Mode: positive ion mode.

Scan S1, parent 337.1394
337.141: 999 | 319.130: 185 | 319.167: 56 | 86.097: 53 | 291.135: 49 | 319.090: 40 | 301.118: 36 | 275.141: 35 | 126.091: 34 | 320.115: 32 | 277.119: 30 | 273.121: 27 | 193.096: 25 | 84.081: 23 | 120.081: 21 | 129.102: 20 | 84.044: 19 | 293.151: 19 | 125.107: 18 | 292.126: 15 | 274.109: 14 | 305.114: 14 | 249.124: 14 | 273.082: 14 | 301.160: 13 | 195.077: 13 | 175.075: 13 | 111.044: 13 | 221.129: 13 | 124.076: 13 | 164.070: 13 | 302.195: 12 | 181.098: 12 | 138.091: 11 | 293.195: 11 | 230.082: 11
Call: Tentative composition C16H21N2O6+. It comes off at 2.4 min.
Peak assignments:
84.044 = C4H6NO+
84.081 = C5H10N+
86.097 = C5H12N+
111.044 = C6H7O2+
120.081 = C8H10N+
124.076 = C7H10NO+
125.107 = C7H13N2+
126.091 = C7H12NO+
129.102 = C6H13N2O+
138.091 = C8H12NO+
164.070 = C9H10NO2+
175.075 = C11H11O2+
181.098 = C9H13N2O2+
195.077 = C9H11N2O3+
221.129 = C12H17N2O2+
230.082 = C13H12NO3+
249.124 = C13H17N2O3+ loss of C3H4O3
273.121 = C12H19NO6+•
277.119 = C14H17N2O4+ loss of C2H4O2
291.135 = C15H19N2O4+ loss of CH2O2
301.118 = C16H17N2O4+ loss of 2 H2O
305.114 = C15H17N2O5+ loss of CH4O
319.130 = C16H19N2O5+ loss of H2O
337.141 = precursor

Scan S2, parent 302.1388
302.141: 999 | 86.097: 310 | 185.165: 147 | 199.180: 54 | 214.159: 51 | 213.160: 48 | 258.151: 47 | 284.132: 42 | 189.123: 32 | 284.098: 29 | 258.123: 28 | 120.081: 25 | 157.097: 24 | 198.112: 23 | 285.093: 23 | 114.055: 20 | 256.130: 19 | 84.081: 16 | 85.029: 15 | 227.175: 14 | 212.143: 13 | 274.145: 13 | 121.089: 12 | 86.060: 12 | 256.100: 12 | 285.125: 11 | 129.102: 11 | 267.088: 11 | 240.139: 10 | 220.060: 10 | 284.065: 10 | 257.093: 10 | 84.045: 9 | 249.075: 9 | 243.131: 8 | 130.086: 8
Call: Small ions: 157.097 C7H13N2O2+, 120.081 C8H10N+, 114.055 C5H8NO2+, 86.097 C5H12N+, 84.081 C5H10N+. Possible markers: 86.097 (leucine or isoleucine immonium). It comes off at 2.7 min.

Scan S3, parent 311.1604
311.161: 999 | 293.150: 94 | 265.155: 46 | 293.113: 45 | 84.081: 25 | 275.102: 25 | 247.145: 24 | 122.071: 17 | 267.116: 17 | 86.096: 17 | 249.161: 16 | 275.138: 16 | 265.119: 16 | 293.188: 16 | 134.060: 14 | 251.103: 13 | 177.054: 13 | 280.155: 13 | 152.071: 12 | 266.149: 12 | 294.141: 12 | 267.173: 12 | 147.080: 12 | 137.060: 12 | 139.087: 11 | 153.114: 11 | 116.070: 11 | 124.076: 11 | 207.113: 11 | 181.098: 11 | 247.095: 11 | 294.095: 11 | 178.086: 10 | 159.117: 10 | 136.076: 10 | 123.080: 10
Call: Tentative composition C15H23N2O5+. It comes off at 2.6 min.
Peak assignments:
84.081 = C5H10N+
86.096 = C5H12N+
116.070 = C5H10NO2+
123.080 = C8H11O+
124.076 = C7H10NO+
134.060 = C8H8NO+
136.076 = C8H10NO+
137.060 = C8H9O2+
139.087 = C7H11N2O+
147.080 = C10H11O+
152.071 = C8H10NO2+
159.117 = C12H15+
177.054 = C10H9O3+
178.086 = C10H12NO2+
181.098 = C9H13N2O2+
207.113 = C11H15N2O2+
251.103 = C12H15N2O4+ loss of C3H8O
265.119 = C13H17N2O4+ loss of C2H6O
265.155 = C14H21N2O3+ loss of CH2O2
293.150 = C15H21N2O4+ loss of H2O
311.161 = precursor

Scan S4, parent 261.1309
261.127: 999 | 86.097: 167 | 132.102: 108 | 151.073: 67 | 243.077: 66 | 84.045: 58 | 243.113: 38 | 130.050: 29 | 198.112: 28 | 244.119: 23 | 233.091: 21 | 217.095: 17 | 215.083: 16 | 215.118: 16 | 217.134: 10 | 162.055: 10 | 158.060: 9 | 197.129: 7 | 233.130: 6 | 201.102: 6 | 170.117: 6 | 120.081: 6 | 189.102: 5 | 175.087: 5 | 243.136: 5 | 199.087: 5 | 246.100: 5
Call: Small ions: 132.102 C6H14NO2+, 86.097 C5H12N+, 84.045 C4H6NO+. Possible markers: 86.097 (leucine or isoleucine immonium), 84.045 (glutamate or glutamine fragment). It comes off at 2.5 min.

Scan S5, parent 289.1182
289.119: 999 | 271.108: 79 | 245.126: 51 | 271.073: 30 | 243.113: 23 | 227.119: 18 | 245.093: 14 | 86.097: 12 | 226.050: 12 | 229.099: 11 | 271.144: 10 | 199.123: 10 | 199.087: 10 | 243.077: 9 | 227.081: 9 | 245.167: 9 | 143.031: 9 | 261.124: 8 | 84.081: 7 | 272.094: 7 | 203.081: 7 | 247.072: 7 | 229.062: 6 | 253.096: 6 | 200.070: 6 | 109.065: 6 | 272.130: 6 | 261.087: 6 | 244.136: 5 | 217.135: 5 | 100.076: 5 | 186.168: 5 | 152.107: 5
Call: C15H17N2O4+; most likely C15H16N2O4 as [M+H]+. No structure assigned. It comes off at 2.4 min.
Peak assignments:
84.081 = C5H10N+
86.097 = C5H12N+
100.076 = C5H10NO+
109.065 = C7H9O+
152.107 = C9H14NO+
199.087 = C12H11N2O+ loss of C3H6O3
199.123 = C13H15N2+ loss of C2H2O4
200.070 = C12H10NO2+ loss of C3H7NO2
203.081 = C11H11N2O2+ loss of C4H6O2
226.050 = C13H8NO3+ loss of C2H9NO
227.081 = C13H11N2O2+ loss of C2H6O2
227.119 = C14H15N2O+ loss of CH2O3
243.077 = C13H11N2O3+ loss of C2H6O
243.113 = C14H15N2O2+ loss of CH2O2
245.093 = C13H13N2O3+ loss of C2H4O
247.072 = C12H11N2O4+ loss of C3H6
253.096 = C15H13N2O2+ loss of 2 H2O
261.087 = C13H13N2O4+ loss of C2H4
261.124 = C14H17N2O3+ loss of CO
271.108 = C15H15N2O3+ loss of H2O
289.119 = precursor
Possible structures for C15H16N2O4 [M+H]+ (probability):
Apaziquone, Cn1c(C=CCO)c(CO)c2c1C(=O)C=C(N1CC1)C2=O: 0.27
CC1=NC(=Cc2[nH]c(C)c(C(=O)O)c2C)C(C)=C1C(=O)O: 0.04
none of these: 0.69

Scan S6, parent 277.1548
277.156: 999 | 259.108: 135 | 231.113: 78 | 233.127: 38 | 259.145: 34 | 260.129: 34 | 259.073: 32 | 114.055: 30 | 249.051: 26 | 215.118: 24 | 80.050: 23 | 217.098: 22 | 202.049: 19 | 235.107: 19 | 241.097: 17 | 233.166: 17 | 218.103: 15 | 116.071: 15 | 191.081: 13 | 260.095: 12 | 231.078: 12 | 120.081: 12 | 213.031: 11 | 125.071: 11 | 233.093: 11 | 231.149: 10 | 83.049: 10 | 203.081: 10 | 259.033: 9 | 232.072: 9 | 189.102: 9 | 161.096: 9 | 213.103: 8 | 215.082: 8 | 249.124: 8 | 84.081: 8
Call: Tentative composition C15H21N2O3+. This ion alone may not settle the call. It comes off at 2.7 min.

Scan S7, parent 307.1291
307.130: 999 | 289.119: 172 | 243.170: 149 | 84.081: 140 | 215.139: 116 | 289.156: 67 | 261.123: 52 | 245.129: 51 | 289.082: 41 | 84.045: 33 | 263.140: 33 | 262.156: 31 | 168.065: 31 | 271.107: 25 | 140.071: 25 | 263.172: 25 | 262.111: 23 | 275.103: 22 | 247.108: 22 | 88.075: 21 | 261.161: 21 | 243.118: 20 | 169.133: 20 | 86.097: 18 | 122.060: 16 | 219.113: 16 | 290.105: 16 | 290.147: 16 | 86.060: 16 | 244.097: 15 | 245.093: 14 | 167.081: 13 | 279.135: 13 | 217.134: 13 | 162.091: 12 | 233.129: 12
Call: Tentative composition C15H19N2O5+. It comes off at 2.8 min.
Peak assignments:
84.045 = C4H6NO+
84.081 = C5H10N+
86.060 = C4H8NO+
86.097 = C5H12N+
88.075 = C4H10NO+
122.060 = C7H8NO+
140.071 = C7H10NO2+
162.091 = C10H12NO+
167.081 = C8H11N2O2+
168.065 = C8H10NO3+
217.134 = C13H17N2O+ loss of C2H2O4
219.113 = C12H15N2O2+ loss of C3H4O3
233.129 = C13H17N2O2+ loss of C2H2O3
244.097 = C14H14NO3+ loss of CH5NO2
245.093 = C13H13N2O3+ loss of C2H6O2
245.129 = C14H17N2O2+ loss of CH2O3
247.108 = C13H15N2O3+ loss of C2H4O2
261.123 = C14H17N2O3+ loss of CH2O2
263.140 = C14H19N2O3+ loss of CO2
271.107 = C15H15N2O3+ loss of 2 H2O
275.103 = C14H15N2O4+ loss of CH4O
289.119 = C15H17N2O4+ loss of H2O
307.130 = precursor

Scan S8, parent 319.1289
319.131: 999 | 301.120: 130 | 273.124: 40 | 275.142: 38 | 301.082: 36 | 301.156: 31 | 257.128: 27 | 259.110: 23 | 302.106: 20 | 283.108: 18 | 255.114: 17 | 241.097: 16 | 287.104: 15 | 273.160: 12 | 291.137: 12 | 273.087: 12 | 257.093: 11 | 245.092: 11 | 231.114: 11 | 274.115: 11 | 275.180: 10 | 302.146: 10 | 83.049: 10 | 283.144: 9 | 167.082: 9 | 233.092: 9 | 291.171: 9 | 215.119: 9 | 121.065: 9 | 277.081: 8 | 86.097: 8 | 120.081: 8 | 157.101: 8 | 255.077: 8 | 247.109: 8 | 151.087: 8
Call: Ion formula C16H19N2O5+; adduct and structure open. It comes off at 2.7 min.

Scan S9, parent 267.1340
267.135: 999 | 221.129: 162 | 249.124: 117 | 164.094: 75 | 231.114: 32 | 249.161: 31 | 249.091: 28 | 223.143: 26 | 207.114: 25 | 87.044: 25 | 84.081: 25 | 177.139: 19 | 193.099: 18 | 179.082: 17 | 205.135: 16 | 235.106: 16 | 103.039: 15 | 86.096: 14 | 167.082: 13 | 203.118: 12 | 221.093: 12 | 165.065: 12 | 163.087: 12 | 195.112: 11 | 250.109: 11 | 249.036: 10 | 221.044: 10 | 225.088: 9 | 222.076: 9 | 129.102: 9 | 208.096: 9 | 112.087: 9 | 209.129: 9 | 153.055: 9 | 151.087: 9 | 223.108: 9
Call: C13H19N2O4+; most likely C13H18N2O4 as [M+H]+. No structure assigned. It comes off at 2.5 min.
Peak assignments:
84.081 = C5H10N+
86.096 = C5H12N+
87.044 = C4H7O2+
103.039 = C4H7O3+
129.102 = C6H13N2O+
151.087 = C8H11N2O+
153.055 = C8H9O3+
163.087 = C9H11N2O+
164.094 = C9H12N2O+•
165.065 = C8H9N2O2+
167.082 = C8H11N2O2+
177.139 = C11H17N2+ loss of C2H2O4
179.082 = C9H11N2O2+ loss of C4H8O2
195.112 = C10H15N2O2+ loss of C3H4O2
203.118 = C12H15N2O+ loss of CH2O2 + H2O
208.096 = C11H14NO3+ loss of C2H5NO
209.129 = C11H17N2O2+ loss of C2H2O2
221.129 = C12H17N2O2+ loss of CH2O2
222.076 = C11H12NO4+ loss of C2H7N
223.108 = C11H15N2O3+ loss of C2H4O
223.143 = C12H19N2O2+ loss of CO2
225.088 = C10H13N2O4+ loss of C3H6
231.114 = C13H15N2O2+ loss of 2 H2O
249.124 = C13H17N2O3+ loss of H2O
267.135 = precursor

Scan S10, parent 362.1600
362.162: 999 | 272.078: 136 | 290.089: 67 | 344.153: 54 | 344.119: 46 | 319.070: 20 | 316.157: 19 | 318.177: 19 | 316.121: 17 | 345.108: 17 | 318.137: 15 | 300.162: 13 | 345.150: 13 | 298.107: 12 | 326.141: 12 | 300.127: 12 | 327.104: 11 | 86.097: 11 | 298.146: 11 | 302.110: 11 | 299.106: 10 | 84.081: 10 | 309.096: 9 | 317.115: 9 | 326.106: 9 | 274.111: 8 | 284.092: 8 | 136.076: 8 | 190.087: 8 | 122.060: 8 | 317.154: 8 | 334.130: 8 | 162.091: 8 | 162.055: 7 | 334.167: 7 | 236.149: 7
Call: Small ions: 136.076 C8H10NO+, 122.060 C7H8NO+, 86.097 C5H12N+, 84.081 C5H10N+. It comes off at 2.7 min.

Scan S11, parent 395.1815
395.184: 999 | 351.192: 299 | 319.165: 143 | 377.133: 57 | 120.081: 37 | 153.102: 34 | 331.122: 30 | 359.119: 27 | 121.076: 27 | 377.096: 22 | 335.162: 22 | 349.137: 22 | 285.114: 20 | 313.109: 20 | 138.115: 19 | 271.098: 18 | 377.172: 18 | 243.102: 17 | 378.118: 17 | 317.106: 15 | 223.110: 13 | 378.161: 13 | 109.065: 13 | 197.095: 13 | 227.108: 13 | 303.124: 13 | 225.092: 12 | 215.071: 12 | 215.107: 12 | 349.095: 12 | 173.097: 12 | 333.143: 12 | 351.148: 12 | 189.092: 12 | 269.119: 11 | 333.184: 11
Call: Ranked ion formulas (unconfirmed): C19H27N2O7+ 0.55. The first would be C19H26N2O7 as [M+H]+. If C19H27N2O7+: peaks explained: 351.192 C18H27N2O5+, 319.165 C17H23N2O4+, 243.102 C15H15O3+, 215.107 C14H15O2+, 215.071 C13H11O3+, 197.095 C14H13O+, 173.097 C12H13O+, 153.102 C8H13N2O+, 121.076 C7H9N2+, 120.081 C8H10N+, 109.065 C7H9O+. Losses from the precursor: CO2 to 351.192. It comes off at 2.7 min.

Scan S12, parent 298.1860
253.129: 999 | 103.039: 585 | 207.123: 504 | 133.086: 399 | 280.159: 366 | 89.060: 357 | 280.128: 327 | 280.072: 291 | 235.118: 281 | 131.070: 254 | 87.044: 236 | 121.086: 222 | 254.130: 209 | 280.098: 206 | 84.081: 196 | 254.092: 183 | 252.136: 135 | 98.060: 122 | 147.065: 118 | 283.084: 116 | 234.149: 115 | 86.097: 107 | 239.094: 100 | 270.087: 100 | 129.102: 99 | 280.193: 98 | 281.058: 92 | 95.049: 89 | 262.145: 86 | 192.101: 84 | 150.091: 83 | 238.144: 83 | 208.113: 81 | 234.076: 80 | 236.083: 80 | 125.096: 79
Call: C12H28NO7+; most likely C12H24O7 as [M+NH4]+. No structure assigned. A better scan would help confirm this. It comes off at 2.5 min.
Peak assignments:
87.044 = C4H7O2+
89.060 = C4H9O2+
95.049 = C6H7O+
103.039 = C4H7O3+
125.096 = C8H13O+
131.070 = C6H11O3+
133.086 = C6H13O3+
147.065 = C6H11O4+
150.091 = C9H12NO+
207.123 = C9H19O5+ loss of C3H9NO2
235.118 = C10H19O6+ loss of C2H9NO
253.129 = C10H21O7+ loss of C2H7N
Possible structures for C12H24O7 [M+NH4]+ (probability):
CCOC(=O)COCCOCCOCCOCCO: 0.21
none of these: 0.79

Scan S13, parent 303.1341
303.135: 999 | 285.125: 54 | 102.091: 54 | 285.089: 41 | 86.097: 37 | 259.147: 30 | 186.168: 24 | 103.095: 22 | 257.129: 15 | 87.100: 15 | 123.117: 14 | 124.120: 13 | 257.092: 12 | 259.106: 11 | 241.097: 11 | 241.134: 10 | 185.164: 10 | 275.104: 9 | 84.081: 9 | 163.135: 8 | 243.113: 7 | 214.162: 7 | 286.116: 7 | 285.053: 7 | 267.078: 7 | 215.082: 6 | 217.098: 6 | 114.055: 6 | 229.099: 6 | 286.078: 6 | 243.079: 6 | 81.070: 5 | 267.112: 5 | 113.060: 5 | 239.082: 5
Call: C16H19N2O4+; most likely C16H18N2O4 as [M+H]+. No structure assigned. It comes off at 2.5 min.

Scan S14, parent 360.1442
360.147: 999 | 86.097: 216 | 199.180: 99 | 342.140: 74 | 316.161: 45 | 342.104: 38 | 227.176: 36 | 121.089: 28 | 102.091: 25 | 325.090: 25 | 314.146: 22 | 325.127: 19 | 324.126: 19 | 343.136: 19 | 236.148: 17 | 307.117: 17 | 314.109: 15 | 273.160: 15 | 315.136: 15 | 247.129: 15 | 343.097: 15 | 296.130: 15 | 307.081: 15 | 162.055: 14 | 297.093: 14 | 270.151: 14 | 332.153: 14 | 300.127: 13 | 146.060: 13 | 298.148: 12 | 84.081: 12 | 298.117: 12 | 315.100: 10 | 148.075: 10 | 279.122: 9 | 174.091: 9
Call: Small ions: 102.091 C5H12NO+, 86.097 C5H12N+, 84.081 C5H10N+. Possible markers: 86.097 (leucine or isoleucine immonium). It comes off at 2.7 min.

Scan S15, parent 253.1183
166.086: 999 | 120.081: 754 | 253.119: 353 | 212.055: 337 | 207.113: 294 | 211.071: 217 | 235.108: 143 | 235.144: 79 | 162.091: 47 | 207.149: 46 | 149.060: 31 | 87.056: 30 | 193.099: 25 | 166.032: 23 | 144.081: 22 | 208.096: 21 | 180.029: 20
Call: [M+H]+ of C12H16N2O4; probably Ser-phe, NC(CO)C(=O)NC(Cc1ccccc1)C(=O)O or a near isomer. Likely class: Carboxylic acids and derivatives. It comes off at 2.7 min.
Peak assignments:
120.081 = C8H10N+
162.091 = C10H12NO+ loss of C2H5NO3
166.086 = C9H12NO2+ loss of C3H5NO2
207.113 = C11H15N2O2+ loss of CH2O2
211.071 = C9H11N2O4+ loss of C3H6
235.108 = C12H15N2O3+ loss of H2O
253.119 = precursor
Possible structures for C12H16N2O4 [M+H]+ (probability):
Ser-phe, NC(CO)C(=O)NC(Cc1ccccc1)C(=O)O: 0.88
none of these: 0.12

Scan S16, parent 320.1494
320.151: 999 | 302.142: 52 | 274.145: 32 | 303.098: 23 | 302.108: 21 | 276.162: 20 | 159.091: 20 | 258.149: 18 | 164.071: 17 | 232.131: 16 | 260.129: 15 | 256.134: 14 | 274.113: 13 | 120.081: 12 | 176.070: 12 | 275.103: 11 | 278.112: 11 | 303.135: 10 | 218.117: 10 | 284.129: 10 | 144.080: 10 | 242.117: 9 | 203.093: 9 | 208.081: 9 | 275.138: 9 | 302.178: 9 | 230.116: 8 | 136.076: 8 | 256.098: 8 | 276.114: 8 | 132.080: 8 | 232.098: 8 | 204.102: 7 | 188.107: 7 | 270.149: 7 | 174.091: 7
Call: C17H22NO5+; most likely C17H21NO5 as [M+H]+. No structure assigned. It comes off at 2.6 min.

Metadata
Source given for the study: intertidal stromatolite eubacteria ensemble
Acquired on: Q Exactive
Study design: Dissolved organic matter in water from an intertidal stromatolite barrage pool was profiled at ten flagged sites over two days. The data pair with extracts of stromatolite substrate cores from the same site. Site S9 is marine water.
Sample metadata: site: S4; method: C18 reverse phase, positive ESI, Q Exactive; setting: stromatolite barrage pool; extract: methanol (100%); material: pool water (dissolved organic matter)
Study: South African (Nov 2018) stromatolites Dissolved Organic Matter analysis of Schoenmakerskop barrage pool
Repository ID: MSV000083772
